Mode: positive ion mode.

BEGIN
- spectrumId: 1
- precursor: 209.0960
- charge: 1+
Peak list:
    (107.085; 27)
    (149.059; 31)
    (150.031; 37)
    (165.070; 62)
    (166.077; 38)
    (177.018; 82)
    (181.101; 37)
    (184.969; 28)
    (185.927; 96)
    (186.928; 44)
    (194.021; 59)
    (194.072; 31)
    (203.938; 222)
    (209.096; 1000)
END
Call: Formula: undetermined. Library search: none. Retention 185 s.

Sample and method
Organism: Euphorbiaceae
MS platform: Q-Exactive Plus
Preparation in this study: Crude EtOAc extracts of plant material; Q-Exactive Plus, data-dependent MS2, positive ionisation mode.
Setting: New Caledonia
Method: Q-Exactive Plus, ddMS2, positive mode
Material: plant crude extract
Extract: ethyl acetate
Data set: New Caledonian Euphorbiaceae part1
Tags: euphorbiaceae, new-caledonia
